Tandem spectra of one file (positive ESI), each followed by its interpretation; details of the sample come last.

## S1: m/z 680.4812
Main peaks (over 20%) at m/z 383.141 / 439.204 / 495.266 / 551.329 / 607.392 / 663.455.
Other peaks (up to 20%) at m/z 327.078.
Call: Likely Tris(2,4-di-tert-butylphenyl)phosphate, CC(C)(C)c1ccc(OP(=O)(Oc2ccc(C(C)(C)C)cc2C(C)(C)C)Oc2ccc(C(C)(C)C)cc2C(C)(C)C)c(C(C)(C)C)c1 (C42H63O4P, [M+NH4]+). Class: Organic phosphoric acids and derivatives. Elutes at 645 s.
Peak assignments: m/z 327.078 C18H16O4P+; m/z 383.141 C22H24O4P+; m/z 439.204 C26H32O4P+; m/z 495.266 C30H40O4P+ loss of C12H27N; m/z 551.329 C34H48O4P+ loss of C8H19N; m/z 607.392 C38H56O4P+ loss of C4H11N; m/z 663.455 C42H64O4P+ loss of NH3
Structure candidates for C42H63O4P [M+NH4]+, most likely first: Tris(2,4-di-tert-butylphenyl)phosphate, CC(C)(C)c1ccc(OP(=O)(Oc2ccc(C(C)(C)C)cc2C(C)(C)C)Oc2ccc(C(C)(C)C)cc2C(C)(C)C)c(C(C)(C)C)c1 0.76; none of these 0.24

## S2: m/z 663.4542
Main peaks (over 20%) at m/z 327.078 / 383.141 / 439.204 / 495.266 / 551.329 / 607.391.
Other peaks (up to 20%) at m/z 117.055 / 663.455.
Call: Neutral losses: C4H8 to 607.391. Formula candidates: C42H64O4P+, score 0.68. The first would be C42H63O4P as [M+H]+. If C42H64O4P+: peaks explained: 607.391 C38H56O4P+, 551.329 C34H48O4P+, 495.266 C30H40O4P+, 439.204 C26H32O4P+, 383.141 C22H24O4P+, 327.078 C18H16O4P+. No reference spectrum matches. Elutes at 652 s.

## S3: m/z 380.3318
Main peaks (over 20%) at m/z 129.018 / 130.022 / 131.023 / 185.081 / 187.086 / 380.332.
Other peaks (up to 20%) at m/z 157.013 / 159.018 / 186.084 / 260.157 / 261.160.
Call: Small ions: 157.013 C6H5O5+, 129.018 C5H5O4+. No confident formula. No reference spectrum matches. Elutes at 631 s.

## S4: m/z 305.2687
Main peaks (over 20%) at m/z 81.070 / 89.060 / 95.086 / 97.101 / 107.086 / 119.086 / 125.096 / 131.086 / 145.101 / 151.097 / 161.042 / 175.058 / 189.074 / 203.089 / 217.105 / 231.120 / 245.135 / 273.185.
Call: Tentatively 2-[2-(2-undecoxyethoxy)ethoxy]ethanol, CCCCCCCCCCCOCCOCCOCCO or a related isomer (C17H36O4, [M+H]+). Elutes at 640 s.

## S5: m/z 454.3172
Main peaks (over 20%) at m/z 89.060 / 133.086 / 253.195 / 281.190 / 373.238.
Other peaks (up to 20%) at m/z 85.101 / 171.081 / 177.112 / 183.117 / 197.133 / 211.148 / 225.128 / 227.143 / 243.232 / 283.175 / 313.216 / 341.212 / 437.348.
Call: Ion formula probably C25H44NO6+. Elutes at 638 s.
Peak assignments: m/z 85.101 C6H13+; m/z 171.081 C12H11O+; m/z 183.117 C14H15+; m/z 197.133 C15H17+; m/z 211.148 C16H19+; m/z 225.128 C16H17O+; m/z 227.143 C16H19O+; m/z 243.232 C15H31O2+; m/z 341.212 C22H29O3+ loss of C3H15NO3; m/z 373.238 C23H33O4+ loss of C2H11NO2

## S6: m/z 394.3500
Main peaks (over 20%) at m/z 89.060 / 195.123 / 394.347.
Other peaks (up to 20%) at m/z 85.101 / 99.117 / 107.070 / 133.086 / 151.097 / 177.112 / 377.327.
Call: Small ions: 133.086 C6H13O3+, 107.070 C4H11O3+, 99.117 C7H15+, 89.060 C4H9O2+, 85.101 C6H13+. No confident formula. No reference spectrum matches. Elutes at 650 s.

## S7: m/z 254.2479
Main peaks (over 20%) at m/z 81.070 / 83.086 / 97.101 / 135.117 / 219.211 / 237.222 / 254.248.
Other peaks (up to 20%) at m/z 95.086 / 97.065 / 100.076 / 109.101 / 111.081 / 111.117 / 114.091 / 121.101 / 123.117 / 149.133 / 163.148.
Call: Ion C16H32NO+, likely [M+H]+ of C16H31NO; structure open. Class: Fatty Acyls. Elutes at 652 s.
Peak assignments: m/z 81.070 C6H9+ loss of C10H23NO; m/z 83.086 C6H11+ loss of C10H21NO; m/z 95.086 C7H11+ loss of C9H21NO; m/z 97.065 C6H9O+ loss of C10H23N; m/z 97.101 C7H13+ loss of C9H19NO; m/z 100.076 C5H10NO+ loss of C11H22; m/z 109.101 C8H13+ loss of C8H19NO; m/z 111.081 C7H11O+ loss of C9H21N; m/z 111.117 C8H15+ loss of C8H17NO; m/z 114.091 C6H12NO+ loss of C10H20; m/z 121.101 C9H13+ loss of C7H19NO; m/z 123.117 C9H15+ loss of C7H17NO; m/z 135.117 C10H15+ loss of C6H17NO; m/z 219.211 C16H27+ loss of H2O + NH3; m/z 237.222 C16H29O+ loss of NH3; m/z 254.248 C16H32NO+ precursor

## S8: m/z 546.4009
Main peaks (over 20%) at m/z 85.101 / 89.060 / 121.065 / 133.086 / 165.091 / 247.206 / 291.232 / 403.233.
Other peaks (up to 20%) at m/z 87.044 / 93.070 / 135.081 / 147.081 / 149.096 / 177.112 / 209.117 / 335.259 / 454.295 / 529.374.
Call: Tentatively CCCCCCCCCc1ccc(OCCOCCOCCOCCOCCOCCOCCO)cc1 or a related isomer (C29H52O8, [M+NH4]+). Class: Benzene and substituted derivatives. Elutes at 642 s.
Peak assignments: m/z 85.101 C6H13+; m/z 87.044 C4H7O2+; m/z 93.070 C7H9+; m/z 121.065 C8H9O+; m/z 135.081 C9H11O+; m/z 147.081 C10H11O+; m/z 149.096 C10H13O+; m/z 165.091 C10H13O2+; m/z 209.117 C12H17O3+; m/z 247.206 C17H27O+; m/z 291.232 C19H31O2+; m/z 403.233 C20H35O8+ loss of C9H21N; m/z 529.374 C29H53O8+ loss of NH3
Structure candidates for C29H52O8 [M+NH4]+, most likely first: CCCCCCCCCc1ccc(OCCOCCOCCOCCOCCOCCOCCO)cc1 0.22; CCCCCCC(C)(C)c1ccc(OCCOCCOCCOCCOCCOCCOCCO)cc1 0.18; none of these 0.60

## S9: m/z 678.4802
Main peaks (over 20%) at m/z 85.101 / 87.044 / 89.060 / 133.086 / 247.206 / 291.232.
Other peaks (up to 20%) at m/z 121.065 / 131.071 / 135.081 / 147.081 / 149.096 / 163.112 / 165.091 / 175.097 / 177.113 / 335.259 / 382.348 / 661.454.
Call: Tentatively CCCCCCCCCc1ccc(OCCOCCOCCOCCOCCOCCOCCOCCOCCOCCO)cc1 or a related isomer (C35H64O11, [M+NH4]+). Class: Phenol ethers. Elutes at 638 s.
Peak assignments: m/z 85.101 C6H13+; m/z 87.044 C4H7O2+; m/z 89.060 C4H9O2+; m/z 121.065 C8H9O+; m/z 131.071 C6H11O3+; m/z 133.086 C6H13O3+; m/z 135.081 C9H11O+; m/z 147.081 C10H11O+; m/z 149.096 C10H13O+; m/z 163.112 C11H15O+; m/z 165.091 C10H13O2+; m/z 175.097 C8H15O4+; m/z 177.113 C8H17O4+; m/z 247.206 C17H27O+; m/z 291.232 C19H31O2+; m/z 335.259 C21H35O3+; m/z 661.454 C35H65O11+ loss of NH3
Structure candidates for C35H64O11 [M+NH4]+, most likely first: CCCCCCCCCc1ccc(OCCOCCOCCOCCOCCOCCOCCOCCOCCOCCO)cc1 0.18; CCCCCCC(C)(C)c1ccc(OCCOCCOCCOCCOCCOCCOCCOCCOCCOCCO)cc1 0.14; CC(C)CC(C)CC(C)c1ccc(OCCOCCOCCOCCOCCOCCOCCOCCOCCOCCO)cc1 0.06; none of these 0.62

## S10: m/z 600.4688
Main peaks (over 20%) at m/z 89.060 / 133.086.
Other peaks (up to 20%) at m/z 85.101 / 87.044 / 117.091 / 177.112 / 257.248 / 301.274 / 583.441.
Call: Tentatively CCCCCCCCCCOCC(C)OCC(C)OCCOCCOCCOCCOCCOCCOCCO or a related isomer (C30H62O10, [M+NH4]+). Class: Organooxygen compounds. Elutes at 650 s.
Peak assignments: m/z 85.101 C6H13+; m/z 87.044 C4H7O2+; m/z 89.060 C4H9O2+; m/z 117.091 C6H13O2+; m/z 133.086 C6H13O3+; m/z 177.112 C8H17O4+; m/z 257.248 C16H33O2+; m/z 301.274 C18H37O3+; m/z 583.441 C30H63O10+ loss of NH3
Structure candidates for C30H62O10 [M+NH4]+, most likely first: CCCCCCCCCCOCC(C)OCC(C)OCCOCCOCCOCCOCCOCCOCCO 0.51; Polidocanol, CCCCCCCCCCCCOCCOCCOCCOCCOCCOCCOCCOCCOCCO 0.03; none of these 0.46

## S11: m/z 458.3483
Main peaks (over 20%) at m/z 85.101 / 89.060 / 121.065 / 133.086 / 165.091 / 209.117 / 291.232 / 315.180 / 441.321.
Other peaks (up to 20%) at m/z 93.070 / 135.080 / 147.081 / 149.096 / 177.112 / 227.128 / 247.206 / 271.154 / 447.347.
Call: Tentatively CCCCCCCCCc1ccc(OCCOCCOCCOCCOCCO)cc1 or a related isomer (C25H44O6, [M+NH4]+). Class: Benzene and substituted derivatives. Elutes at 643 s.
Peak assignments: m/z 85.101 C6H13+; m/z 93.070 C7H9+; m/z 121.065 C8H9O+; m/z 135.080 C9H11O+; m/z 147.081 C10H11O+; m/z 149.096 C10H13O+; m/z 165.091 C10H13O2+; m/z 209.117 C12H17O3+; m/z 227.128 C12H19O4+; m/z 247.206 C17H27O+; m/z 271.154 C14H23O5+ loss of C11H25NO; m/z 315.180 C16H27O6+ loss of C9H21N; m/z 441.321 C25H45O6+ loss of NH3
Structure candidates for C25H44O6 [M+NH4]+, most likely first: CCCCCCC(C)(C)c1ccc(OCCOCCOCCOCCOCCO)cc1 0.28; CCCCCCCCCc1ccc(OCCOCCOCCOCCOCCO)cc1 0.14; none of these 0.58

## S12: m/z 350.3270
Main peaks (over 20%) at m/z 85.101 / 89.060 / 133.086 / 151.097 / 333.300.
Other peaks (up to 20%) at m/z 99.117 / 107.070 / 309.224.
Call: Tentatively 2-[2-(2-tridecoxyethoxy)ethoxy]ethanol, CCCCCCCCCCCCCOCCOCCOCCO or a related isomer (C19H40O4, [M+NH4]+). Class: Organooxygen compounds. Elutes at 652 s.
Peak assignments: m/z 85.101 C6H13+; m/z 99.117 C7H15+; m/z 107.070 C4H11O3+; m/z 151.097 C6H15O4+ loss of C13H29N; m/z 333.300 C19H41O4+ loss of NH3
Structure candidates for C19H40O4 [M+NH4]+, most likely first: 2-[2-(2-tridecoxyethoxy)ethoxy]ethanol, CCCCCCCCCCCCCOCCOCCOCCO 0.57; none of these 0.43

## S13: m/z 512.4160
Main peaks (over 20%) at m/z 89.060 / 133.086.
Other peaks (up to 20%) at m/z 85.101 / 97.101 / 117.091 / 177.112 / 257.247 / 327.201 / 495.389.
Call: Likely Dodecylheptaglycol, CCCCCCCCCCCCOCCOCCOCCOCCOCCOCCOCCO or a close isomer (C26H54O8, [M+NH4]+). Class: Organooxygen compounds. Elutes at 651 s.
Peak assignments: m/z 85.101 C6H13+; m/z 89.060 C4H9O2+; m/z 97.101 C7H13+; m/z 117.091 C6H13O2+; m/z 133.086 C6H13O3+; m/z 177.112 C8H17O4+; m/z 257.247 C16H33O2+; m/z 327.201 C14H31O8+ loss of C12H27N; m/z 495.389 C26H55O8+ loss of NH3
Structure candidates for C26H54O8 [M+NH4]+, most likely first: Dodecylheptaglycol, CCCCCCCCCCCCOCCOCCOCCOCCOCCOCCOCCO 0.70; none of these 0.30

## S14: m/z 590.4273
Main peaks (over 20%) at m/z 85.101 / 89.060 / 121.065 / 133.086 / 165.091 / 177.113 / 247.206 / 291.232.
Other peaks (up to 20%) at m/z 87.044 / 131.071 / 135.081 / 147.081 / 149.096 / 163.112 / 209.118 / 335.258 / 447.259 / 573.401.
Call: Tentatively CCCCCCCCCc1ccc(OCCOCCOCCOCCOCCOCCOCCOCCO)cc1 or a related isomer (C31H56O9, [M+NH4]+). Elutes at 641 s.
Peak assignments: m/z 85.101 C6H13+; m/z 87.044 C4H7O2+; m/z 121.065 C8H9O+; m/z 131.071 C6H11O3+; m/z 135.081 C9H11O+; m/z 147.081 C10H11O+; m/z 149.096 C10H13O+; m/z 163.112 C11H15O+; m/z 165.091 C10H13O2+; m/z 209.118 C12H17O3+; m/z 247.206 C17H27O+; m/z 291.232 C19H31O2+; m/z 447.259 C22H39O9+ loss of C9H21N; m/z 573.401 C31H57O9+ loss of NH3
Structure candidates for C31H56O9 [M+NH4]+, most likely first: CCCCCCCCCc1ccc(OCCOCCOCCOCCOCCOCCOCCOCCO)cc1 0.30; CCCCCCC(C)(C)c1ccc(OCCOCCOCCOCCOCCOCCOCCOCCO)cc1 0.20; none of these 0.50

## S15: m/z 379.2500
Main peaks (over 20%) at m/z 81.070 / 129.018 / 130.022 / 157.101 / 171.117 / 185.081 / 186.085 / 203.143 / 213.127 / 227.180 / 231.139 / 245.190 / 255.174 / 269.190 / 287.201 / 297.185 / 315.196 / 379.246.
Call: Ion formula probably C22H35O5+. Elutes at 639 s.
Peak assignments: m/z 81.070 C6H9+; m/z 129.018 C5H5O4+; m/z 157.101 C12H13+; m/z 171.117 C13H15+; m/z 185.081 C9H13O4+ loss of C13H22O; m/z 203.143 C14H19O+ loss of C8H16O4; m/z 227.180 C17H23+ loss of C5H12O5; m/z 231.139 C15H19O2+ loss of C7H16O3; m/z 245.190 C17H25O+ loss of C5H10O4; m/z 269.190 C19H25O+ loss of C3H10O4; m/z 287.201 C19H27O2+ loss of C3H8O3; m/z 297.185 C20H25O2+ loss of C2H10O3; m/z 315.196 C20H27O3+ loss of C2H8O2; m/z 379.246 C22H35O5+ precursor

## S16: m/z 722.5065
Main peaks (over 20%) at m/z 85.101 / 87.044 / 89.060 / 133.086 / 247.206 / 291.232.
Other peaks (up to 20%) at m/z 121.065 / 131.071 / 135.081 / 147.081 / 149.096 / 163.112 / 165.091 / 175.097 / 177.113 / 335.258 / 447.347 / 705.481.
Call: Tentatively CCCCCCCCCc1ccc(OCCOCCOCCOCCOCCOCCOCCOCCOCCOCCOCCO)cc1 or a related isomer (C37H68O12, [M+NH4]+). Class: Phenol ethers. Elutes at 637 s.
Peak assignments: m/z 85.101 C6H13+; m/z 87.044 C4H7O2+; m/z 89.060 C4H9O2+; m/z 121.065 C8H9O+; m/z 131.071 C6H11O3+; m/z 133.086 C6H13O3+; m/z 135.081 C9H11O+; m/z 147.081 C10H11O+; m/z 149.096 C10H13O+; m/z 163.112 C11H15O+; m/z 165.091 C10H13O2+; m/z 175.097 C8H15O4+; m/z 177.113 C8H17O4+; m/z 247.206 C17H27O+; m/z 291.232 C19H31O2+; m/z 335.258 C21H35O3+; m/z 705.481 C37H69O12+ loss of NH3
Structure candidates for C37H68O12 [M+NH4]+, most likely first: CCCCCCCCCc1ccc(OCCOCCOCCOCCOCCOCCOCCOCCOCCOCCOCCO)cc1 0.34; CCCCCCC(C)(C)c1ccc(OCCOCCOCCOCCOCCOCCOCCOCCOCCOCCOCCO)cc1 0.09; CCC(C)CCC(CC)c1ccc(OCCOCCOCCOCCOCCOCCOCCOCCOCCOCCOCCO)cc1 0.04; none of these 0.53

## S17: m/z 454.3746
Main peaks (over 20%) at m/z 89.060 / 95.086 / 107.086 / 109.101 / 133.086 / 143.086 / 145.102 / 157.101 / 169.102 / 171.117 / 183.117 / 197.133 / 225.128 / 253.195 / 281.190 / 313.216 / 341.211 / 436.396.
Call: Composition C23H52NO7+; not identified further. Class: Organooxygen compounds. A better scan would help confirm this. Elutes at 639 s.
Peak assignments: m/z 89.060 C4H9O2+; m/z 95.086 C7H11+; m/z 107.086 C8H11+; m/z 109.101 C8H13+; m/z 133.086 C6H13O3+; m/z 143.086 C11H11+; m/z 145.102 C11H13+; m/z 157.101 C12H13+; m/z 169.102 C13H13+; m/z 171.117 C13H15+; m/z 183.117 C14H15+; m/z 197.133 C15H17+

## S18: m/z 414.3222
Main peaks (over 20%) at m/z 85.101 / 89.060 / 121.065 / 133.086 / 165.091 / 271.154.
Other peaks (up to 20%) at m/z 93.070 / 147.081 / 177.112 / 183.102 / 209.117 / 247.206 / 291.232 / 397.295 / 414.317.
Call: Ion C23H44NO5+, likely [M+NH4]+ of C23H40O5; structure open. Elutes at 642 s.
Peak assignments: m/z 85.101 C6H13+; m/z 93.070 C7H9+; m/z 121.065 C8H9O+; m/z 147.081 C10H11O+; m/z 165.091 C10H13O2+; m/z 183.102 C10H15O3+; m/z 209.117 C12H17O3+; m/z 271.154 C14H23O5+ loss of C9H21N; m/z 397.295 C23H41O5+ loss of NH3
Structure candidates for C23H40O5 [M+NH4]+, most likely first: CCCCCCC(C)(C)c1ccc(OCCOCCOCCOCCO)cc1 0.30; none of these 0.70

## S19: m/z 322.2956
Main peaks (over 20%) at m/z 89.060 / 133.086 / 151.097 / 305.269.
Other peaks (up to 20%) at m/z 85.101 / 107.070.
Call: Tentatively 2-[2-(2-undecoxyethoxy)ethoxy]ethanol, CCCCCCCCCCCOCCOCCOCCO or a related isomer (C17H36O4, [M+NH4]+). Class: Organooxygen compounds. Elutes at 640 s.
Peak assignments: m/z 85.101 C6H13+; m/z 107.070 C4H11O3+; m/z 151.097 C6H15O4+ loss of C11H25N; m/z 305.269 C17H37O4+ loss of NH3
Structure candidates for C17H36O4 [M+NH4]+, most likely first: 2-[2-(2-undecoxyethoxy)ethoxy]ethanol, CCCCCCCCCCCOCCOCCOCCO 0.69; 2-[2-[2-(9-methyldecoxy)ethoxy]ethoxy]ethanol, CC(C)CCCCCCCCOCCOCCOCCO 0.07; none of these 0.24

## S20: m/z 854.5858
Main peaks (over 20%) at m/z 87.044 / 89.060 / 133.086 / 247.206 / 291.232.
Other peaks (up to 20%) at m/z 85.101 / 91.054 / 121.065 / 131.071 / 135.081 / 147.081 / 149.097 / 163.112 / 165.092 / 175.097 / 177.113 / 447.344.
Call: Tentatively CCCCCCCCCc1ccc(OCCOCCOCCOCCOCCOCCOCCOCCOCCOCCOCCOCCOCCOCCO)cc1 or a related isomer (C43H80O15, [M+NH4]+). Elutes at 635 s.
Peak assignments: m/z 85.101 C6H13+; m/z 87.044 C4H7O2+; m/z 89.060 C4H9O2+; m/z 91.054 C7H7+; m/z 121.065 C8H9O+; m/z 131.071 C6H11O3+; m/z 133.086 C6H13O3+; m/z 135.081 C9H11O+; m/z 147.081 C10H11O+; m/z 149.097 C10H13O+; m/z 163.112 C11H15O+; m/z 165.092 C10H13O2+; m/z 175.097 C8H15O4+; m/z 177.113 C8H17O4+; m/z 247.206 C17H27O+; m/z 291.232 C19H31O2+
Structure candidates for C43H80O15 [M+NH4]+, most likely first: CCCCCCCCCc1ccc(OCCOCCOCCOCCOCCOCCOCCOCCOCCOCCOCCOCCOCCOCCO)cc1 0.33; CCC(C)CCC(CC)c1ccc(OCCOCCOCCOCCOCCOCCOCCOCCOCCOCCOCCOCCOCCOCCO)cc1 0.06; CCCCCCC(C)(C)c1ccc(OCCOCCOCCOCCOCCOCCOCCOCCOCCOCCOCCOCCOCCOCCO)cc1 0.04; none of these 0.57

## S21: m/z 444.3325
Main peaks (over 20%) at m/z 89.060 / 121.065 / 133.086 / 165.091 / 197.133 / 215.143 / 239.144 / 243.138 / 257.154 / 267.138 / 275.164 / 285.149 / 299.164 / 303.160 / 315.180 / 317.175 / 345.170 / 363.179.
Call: Composition C24H46NO6+; not identified further. Class: Benzene and substituted derivatives. A better scan would help confirm this. Elutes at 627 s.
Peak assignments: m/z 121.065 C8H9O+; m/z 165.091 C10H13O2+; m/z 197.133 C15H17+; m/z 215.143 C15H19O+; m/z 243.138 C16H19O2+; m/z 315.180 C16H27O6+ loss of C8H19N

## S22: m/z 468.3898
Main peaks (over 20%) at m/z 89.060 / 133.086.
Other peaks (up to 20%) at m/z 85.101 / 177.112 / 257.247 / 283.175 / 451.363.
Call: Ion C24H54NO7+, likely [M+NH4]+ of C24H50O7; structure open. Class: Organooxygen compounds. Elutes at 653 s.
Peak assignments: m/z 85.101 C6H13+; m/z 257.247 C16H33O2+; m/z 283.175 C12H27O7+ loss of C12H27N; m/z 451.363 C24H51O7+ loss of NH3
Structure candidates for C24H50O7 [M+NH4]+, most likely first: Hexaethylene glycol monododecyl ether, CCCCCCCCCCCCOCCOCCOCCOCCOCCOCCO 0.38; CCCCCCCCCCC(C)OCCOCCOCCOCCOCCOCCO (in silico) 0.05; none of these 0.57

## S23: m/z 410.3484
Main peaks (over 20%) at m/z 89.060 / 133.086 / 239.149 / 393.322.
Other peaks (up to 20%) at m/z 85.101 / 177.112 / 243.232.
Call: Tentatively 2-[2-[2-[2-(2-undecoxyethoxy)ethoxy]ethoxy]ethoxy]ethanol, CCCCCCCCCCCOCCOCCOCCOCCOCCO or a related isomer (C21H44O6, [M+NH4]+). Class: Organooxygen compounds. Elutes at 639 s.
Peak assignments: m/z 85.101 C6H13+; m/z 239.149 C10H23O6+ loss of C11H25N; m/z 393.322 C21H45O6+ loss of NH3
Structure candidates for C21H44O6 [M+NH4]+, most likely first: 2-[2-[2-[2-(2-undecoxyethoxy)ethoxy]ethoxy]ethoxy]ethanol, CCCCCCCCCCCOCCOCCOCCOCCOCCO 0.66; CC(C)CCCCCCCCOCCOCCOCCOCCOCCO 0.05; none of these 0.29

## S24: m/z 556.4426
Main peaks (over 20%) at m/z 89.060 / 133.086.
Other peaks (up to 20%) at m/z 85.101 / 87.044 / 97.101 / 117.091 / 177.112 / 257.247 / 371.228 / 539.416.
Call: Tentatively Octaethylene glycol monododecyl ether, CCCCCCCCCCCCOCCOCCOCCOCCOCCOCCOCCOCCO or a related isomer (C28H58O9, [M+NH4]+). Elutes at 651 s.
Peak assignments: m/z 85.101 C6H13+; m/z 87.044 C4H7O2+; m/z 89.060 C4H9O2+; m/z 97.101 C7H13+; m/z 117.091 C6H13O2+; m/z 133.086 C6H13O3+; m/z 177.112 C8H17O4+; m/z 257.247 C16H33O2+; m/z 371.228 C16H35O9+ loss of C12H27N; m/z 539.416 C28H59O9+ loss of NH3
Structure candidates for C28H58O9 [M+NH4]+, most likely first: Octaethylene glycol monododecyl ether, CCCCCCCCCCCCOCCOCCOCCOCCOCCOCCOCCOCCO 0.58; none of these 0.42

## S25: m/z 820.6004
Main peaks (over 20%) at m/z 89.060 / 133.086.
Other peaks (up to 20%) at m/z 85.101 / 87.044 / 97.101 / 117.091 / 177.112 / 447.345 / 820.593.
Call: Tentatively CCCCCCCCCCCCOCCOCCOCCOCCOCCOCCOCCOCCOCCOCCOCCOCCOCCOCCO or a related isomer (C40H82O15, [M+NH4]+). Class: Organooxygen compounds. Elutes at 646 s.
Peak assignments: m/z 85.101 C6H13+; m/z 87.044 C4H7O2+; m/z 89.060 C4H9O2+; m/z 97.101 C7H13+; m/z 117.091 C6H13O2+; m/z 133.086 C6H13O3+; m/z 177.112 C8H17O4+; m/z 820.593 C40H86NO15+ precursor
Structure candidates for C40H82O15 [M+NH4]+, most likely first: CCCCCCCCCCCCOCCOCCOCCOCCOCCOCCOCCOCCOCCOCCOCCOCCOCCOCCO 0.55; none of these 0.45

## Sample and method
Source given for the study: environmental samples
MS platform: Q Exactive
Extract: solid-phase extraction (PPL)
Material: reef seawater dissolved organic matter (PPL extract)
Setting: coral reef, Moorea
Data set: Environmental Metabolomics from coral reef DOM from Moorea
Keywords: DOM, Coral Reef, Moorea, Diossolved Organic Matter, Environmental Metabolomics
